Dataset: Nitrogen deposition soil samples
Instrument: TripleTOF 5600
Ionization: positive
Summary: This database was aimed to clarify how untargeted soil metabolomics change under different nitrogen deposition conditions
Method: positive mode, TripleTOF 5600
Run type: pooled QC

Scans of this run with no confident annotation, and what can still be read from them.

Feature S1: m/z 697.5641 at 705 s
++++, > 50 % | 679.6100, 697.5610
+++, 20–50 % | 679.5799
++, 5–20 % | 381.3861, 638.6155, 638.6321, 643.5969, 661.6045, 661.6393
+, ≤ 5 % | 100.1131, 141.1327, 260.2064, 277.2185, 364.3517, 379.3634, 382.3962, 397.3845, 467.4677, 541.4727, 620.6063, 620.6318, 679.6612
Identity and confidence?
Likely inorganic or metal-containing ion. A better scan would help confirm this. (p = 0.59)

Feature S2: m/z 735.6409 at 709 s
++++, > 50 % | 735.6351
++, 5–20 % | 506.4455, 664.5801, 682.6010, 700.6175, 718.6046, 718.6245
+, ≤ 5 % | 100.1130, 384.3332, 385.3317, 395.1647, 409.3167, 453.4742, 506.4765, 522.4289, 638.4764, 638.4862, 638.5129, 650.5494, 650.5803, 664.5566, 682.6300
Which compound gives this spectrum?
Low-mass fragments fit 100.1130 C6H14N+. No confident formula. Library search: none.

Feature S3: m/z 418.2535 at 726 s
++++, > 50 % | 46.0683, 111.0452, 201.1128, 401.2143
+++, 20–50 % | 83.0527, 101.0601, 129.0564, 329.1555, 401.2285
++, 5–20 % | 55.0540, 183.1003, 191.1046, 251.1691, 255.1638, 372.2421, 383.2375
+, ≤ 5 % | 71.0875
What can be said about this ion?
Mass differences fit NH3 to 401.2285. Low-mass fragments fit 111.0452 C6H7O2+, 55.0540 C4H7+. No confident formula. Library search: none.

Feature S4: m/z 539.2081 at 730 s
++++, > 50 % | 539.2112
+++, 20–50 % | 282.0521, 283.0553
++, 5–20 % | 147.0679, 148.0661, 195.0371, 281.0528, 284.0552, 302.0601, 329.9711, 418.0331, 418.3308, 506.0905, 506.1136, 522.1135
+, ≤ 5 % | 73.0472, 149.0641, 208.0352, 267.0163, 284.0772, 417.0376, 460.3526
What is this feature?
Ion formula probably C24H36NaO12+. This ion alone may not settle the call.

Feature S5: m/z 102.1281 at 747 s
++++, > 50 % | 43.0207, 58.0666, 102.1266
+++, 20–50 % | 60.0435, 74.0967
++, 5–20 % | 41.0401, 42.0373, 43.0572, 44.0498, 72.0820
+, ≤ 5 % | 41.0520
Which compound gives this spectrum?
Mass differences fit C2H4 to 74.0967. Fragments: 74.0967 C4H12N+, 72.0820 C4H10N+. Likely formula C6H15N ([M+H]+, ion C6H16N+).

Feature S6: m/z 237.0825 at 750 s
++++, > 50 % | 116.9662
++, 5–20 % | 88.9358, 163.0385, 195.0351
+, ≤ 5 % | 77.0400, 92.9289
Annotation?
Likely calcium adduct ion: CaC8H21O3S+. (p = 0.93)

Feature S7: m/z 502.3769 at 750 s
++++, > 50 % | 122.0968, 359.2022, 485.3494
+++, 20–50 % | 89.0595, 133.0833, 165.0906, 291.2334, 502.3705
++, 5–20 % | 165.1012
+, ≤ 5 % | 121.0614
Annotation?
Mass differences fit NH3 to 485.3494. Ion formula probably C27H52NO7+. (p = 0.85)

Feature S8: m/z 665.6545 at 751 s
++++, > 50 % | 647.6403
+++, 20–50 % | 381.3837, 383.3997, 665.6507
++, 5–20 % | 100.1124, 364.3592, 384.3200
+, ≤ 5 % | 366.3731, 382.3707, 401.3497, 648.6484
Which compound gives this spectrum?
Likely formula C42H84N2O3 ([M+H]+, ion C42H85N2O3+).

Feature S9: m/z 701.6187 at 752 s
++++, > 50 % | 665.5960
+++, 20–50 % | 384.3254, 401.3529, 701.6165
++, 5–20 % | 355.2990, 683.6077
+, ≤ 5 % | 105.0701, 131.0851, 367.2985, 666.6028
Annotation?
Mass differences fit H2O to 683.6077, 2 H2O to 665.5960. Fragment formulas: 665.5960 C44H77N2O2+, 384.3254 C26H42NO+. [M+H]+ of C44H80N2O4; a weak lead is CCCCCCC(O)CCCCCCCCCCC(=O)NCc1cccc(CNC(=O)CCCCCCCCCCC(O)CCCCCC)c1 or something close to it. (p = 0.55).
Ranked candidates for C44H80N2O4 [M+H]+: CCCCCCC(O)CCCCCCCCCCC(=O)NCc1cccc(CNC(=O)CCCCCCCCCCC(O)CCCCCC)c1 0.55 | CCCCCCC(O)CCCCCCCCCCC(=O)NCc1ccc(CNC(=O)CCCCCCCCCCC(O)CCCCCC)cc1 0.05 | other 0.40

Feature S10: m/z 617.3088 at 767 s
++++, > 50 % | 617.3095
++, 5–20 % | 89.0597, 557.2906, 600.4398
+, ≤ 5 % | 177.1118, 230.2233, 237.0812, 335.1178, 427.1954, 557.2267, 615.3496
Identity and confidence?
Mass differences fit C2H4O2 to 557.2906. Low-mass fragments fit 89.0597 C4H9O2+. No confident formula. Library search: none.

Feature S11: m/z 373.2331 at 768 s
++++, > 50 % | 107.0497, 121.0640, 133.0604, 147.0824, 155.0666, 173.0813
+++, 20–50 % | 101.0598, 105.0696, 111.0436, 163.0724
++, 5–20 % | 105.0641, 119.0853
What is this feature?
Low-mass fragments fit 119.0853 C9H11+, 107.0497 C7H7O+, 105.0696 C8H9+. Candidate ion formulas, none certain: C18H33N2O6+ 0.68. The first would be C18H32N2O6 as [M+H]+. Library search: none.

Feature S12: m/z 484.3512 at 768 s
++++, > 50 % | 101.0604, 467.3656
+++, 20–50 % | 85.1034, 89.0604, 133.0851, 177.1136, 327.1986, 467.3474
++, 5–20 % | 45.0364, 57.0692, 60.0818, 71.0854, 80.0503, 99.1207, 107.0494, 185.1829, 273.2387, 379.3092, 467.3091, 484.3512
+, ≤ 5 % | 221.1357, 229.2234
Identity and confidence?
Low-mass fragments fit 101.0604 C5H9O2+, 89.0604 C4H9O2+, 80.0503 C5H6N+, 71.0854 C5H11+, 60.0818 C3H10N+. No confident formula. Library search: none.

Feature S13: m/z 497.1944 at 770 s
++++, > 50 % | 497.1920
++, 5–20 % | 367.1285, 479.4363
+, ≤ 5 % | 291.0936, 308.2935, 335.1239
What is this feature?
[M+Na]+ of C29H30O6; a weak lead is c1ccc(OCC2CO2)c(Cc2ccc(OCC3CO3)c(Cc3ccc(OCC4CO4)cc3)c2)c1 or something close to it. This ion alone may not settle the call. (p = 0.50)

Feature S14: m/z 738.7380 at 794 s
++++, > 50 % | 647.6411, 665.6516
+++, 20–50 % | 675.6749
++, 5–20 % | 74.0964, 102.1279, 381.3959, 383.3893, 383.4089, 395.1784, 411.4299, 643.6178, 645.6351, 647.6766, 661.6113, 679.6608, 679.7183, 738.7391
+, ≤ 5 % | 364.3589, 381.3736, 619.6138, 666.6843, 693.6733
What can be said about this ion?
Low-mass fragments fit 102.1279 C6H16N+, 74.0964 C4H12N+. No confident formula. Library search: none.

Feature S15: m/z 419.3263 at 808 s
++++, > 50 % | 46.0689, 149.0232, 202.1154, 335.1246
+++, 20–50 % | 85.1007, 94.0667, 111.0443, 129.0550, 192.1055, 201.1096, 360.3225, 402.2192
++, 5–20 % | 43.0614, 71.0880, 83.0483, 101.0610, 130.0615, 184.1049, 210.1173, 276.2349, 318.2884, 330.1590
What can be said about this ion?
Low-mass fragments fit 85.1007 C6H13+. No confident formula. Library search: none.

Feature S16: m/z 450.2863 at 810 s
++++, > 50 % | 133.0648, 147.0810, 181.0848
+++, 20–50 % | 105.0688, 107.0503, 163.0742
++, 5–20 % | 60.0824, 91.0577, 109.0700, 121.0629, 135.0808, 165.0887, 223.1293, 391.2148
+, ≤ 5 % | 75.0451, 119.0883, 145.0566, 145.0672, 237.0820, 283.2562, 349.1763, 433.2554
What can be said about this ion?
Mass differences fit C3H9N to 391.2148. Low-mass fragments fit 107.0503 C7H7O+. No confident formula. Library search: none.

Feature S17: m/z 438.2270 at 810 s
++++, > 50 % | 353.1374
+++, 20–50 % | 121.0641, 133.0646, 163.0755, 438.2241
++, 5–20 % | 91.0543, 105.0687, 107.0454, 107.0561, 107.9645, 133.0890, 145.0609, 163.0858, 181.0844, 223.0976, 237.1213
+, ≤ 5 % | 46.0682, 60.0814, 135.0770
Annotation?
Fragment formulas: 353.1374 C21H21O5+, 133.0646 C9H9O+. Ion formula probably C26H32NO5+. (p = 0.68)

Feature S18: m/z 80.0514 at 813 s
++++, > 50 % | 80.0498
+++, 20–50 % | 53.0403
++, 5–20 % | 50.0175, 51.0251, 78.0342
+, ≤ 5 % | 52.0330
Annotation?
Mass differences fit HCN to 53.0403. Ion formula C5H6N+; adduct and structure open.

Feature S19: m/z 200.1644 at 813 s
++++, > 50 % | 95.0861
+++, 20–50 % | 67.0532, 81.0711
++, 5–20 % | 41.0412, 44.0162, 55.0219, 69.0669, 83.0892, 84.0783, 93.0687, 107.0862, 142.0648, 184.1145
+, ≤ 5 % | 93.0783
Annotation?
Ion formula probably C11H22NO2+. The call may need more than this one scan.

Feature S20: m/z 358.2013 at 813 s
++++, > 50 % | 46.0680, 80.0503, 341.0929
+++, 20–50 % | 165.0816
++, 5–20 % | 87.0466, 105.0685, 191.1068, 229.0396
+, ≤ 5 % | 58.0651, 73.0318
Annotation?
Ion formula probably C21H28NO4+. Some main peaks are unassigned, so the spectrum may be mixed.

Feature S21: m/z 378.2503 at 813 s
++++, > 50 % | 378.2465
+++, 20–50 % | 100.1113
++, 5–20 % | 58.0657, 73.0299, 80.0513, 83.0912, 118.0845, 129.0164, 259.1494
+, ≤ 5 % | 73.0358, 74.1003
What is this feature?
Low-mass fragments fit 100.1113 C6H14N+, 58.0657 C3H8N+. No confident formula. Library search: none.

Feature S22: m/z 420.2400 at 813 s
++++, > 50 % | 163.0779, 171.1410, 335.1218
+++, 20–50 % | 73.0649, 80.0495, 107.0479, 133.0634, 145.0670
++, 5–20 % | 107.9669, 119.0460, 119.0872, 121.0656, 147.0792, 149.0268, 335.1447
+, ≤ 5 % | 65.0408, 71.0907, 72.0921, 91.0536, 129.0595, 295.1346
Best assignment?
Low-mass fragments fit 121.0656 C8H9O+, 80.0495 C5H6N+. No confident formula. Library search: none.
